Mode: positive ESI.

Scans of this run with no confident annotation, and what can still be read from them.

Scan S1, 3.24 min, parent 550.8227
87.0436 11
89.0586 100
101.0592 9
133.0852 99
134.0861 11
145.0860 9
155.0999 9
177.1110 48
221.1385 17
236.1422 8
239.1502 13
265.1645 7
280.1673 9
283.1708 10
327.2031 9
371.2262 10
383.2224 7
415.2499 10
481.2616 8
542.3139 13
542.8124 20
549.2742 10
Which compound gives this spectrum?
By mass alone: 145.0860 C7H13O3+, 87.0436 C4H7O2+.

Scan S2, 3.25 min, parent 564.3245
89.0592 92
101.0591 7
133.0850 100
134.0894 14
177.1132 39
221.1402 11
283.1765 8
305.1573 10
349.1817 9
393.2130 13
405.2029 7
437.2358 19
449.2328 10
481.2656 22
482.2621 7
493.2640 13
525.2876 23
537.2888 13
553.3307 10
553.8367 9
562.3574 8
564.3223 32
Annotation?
By mass alone: 89.0592 C4H9O2+.

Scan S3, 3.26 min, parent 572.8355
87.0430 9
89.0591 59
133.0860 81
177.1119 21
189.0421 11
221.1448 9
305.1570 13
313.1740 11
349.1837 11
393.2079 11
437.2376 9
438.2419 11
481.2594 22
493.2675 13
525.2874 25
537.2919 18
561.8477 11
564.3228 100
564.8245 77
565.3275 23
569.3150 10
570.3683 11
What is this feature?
By mass alone: 133.0860 C6H13O3+, 89.0591 C4H9O2+.

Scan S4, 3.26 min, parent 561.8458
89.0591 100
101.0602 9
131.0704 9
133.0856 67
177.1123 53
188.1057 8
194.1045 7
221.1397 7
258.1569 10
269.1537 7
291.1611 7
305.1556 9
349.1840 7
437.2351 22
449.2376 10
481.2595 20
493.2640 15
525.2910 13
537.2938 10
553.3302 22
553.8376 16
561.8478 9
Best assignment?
By mass alone: 133.0856 C6H13O3+, 131.0704 C6H11O3+, 101.0602 C5H9O2+, 89.0591 C4H9O2+.

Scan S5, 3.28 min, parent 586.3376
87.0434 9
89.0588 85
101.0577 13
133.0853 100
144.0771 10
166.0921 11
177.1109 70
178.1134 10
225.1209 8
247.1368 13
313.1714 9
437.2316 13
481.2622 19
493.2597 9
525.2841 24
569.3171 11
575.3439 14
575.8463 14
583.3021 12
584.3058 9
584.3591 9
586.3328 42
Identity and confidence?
By mass alone: 89.0588 C4H9O2+, 87.0434 C4H7O2+.

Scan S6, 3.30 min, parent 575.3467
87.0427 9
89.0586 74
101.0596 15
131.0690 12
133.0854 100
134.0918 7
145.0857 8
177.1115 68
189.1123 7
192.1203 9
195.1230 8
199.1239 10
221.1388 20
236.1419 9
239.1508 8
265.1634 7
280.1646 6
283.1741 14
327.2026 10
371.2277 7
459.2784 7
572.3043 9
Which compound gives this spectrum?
By mass alone: 145.0857 C7H13O3+, 101.0596 C5H9O2+.

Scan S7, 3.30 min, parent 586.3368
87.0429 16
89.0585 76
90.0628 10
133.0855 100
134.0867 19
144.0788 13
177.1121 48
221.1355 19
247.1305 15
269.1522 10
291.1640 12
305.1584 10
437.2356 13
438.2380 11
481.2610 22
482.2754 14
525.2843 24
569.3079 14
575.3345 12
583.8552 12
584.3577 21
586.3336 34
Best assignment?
Losses from the precursor: NH3 to 569.3079. By mass alone: 133.0855 C6H13O3+.

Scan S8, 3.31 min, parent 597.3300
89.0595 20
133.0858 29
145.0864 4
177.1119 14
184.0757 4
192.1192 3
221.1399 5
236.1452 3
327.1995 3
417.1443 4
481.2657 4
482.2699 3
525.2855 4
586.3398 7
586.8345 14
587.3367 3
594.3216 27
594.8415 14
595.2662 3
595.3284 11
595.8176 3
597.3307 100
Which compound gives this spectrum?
By mass alone: 133.0858 C6H13O3+, 89.0595 C4H9O2+.
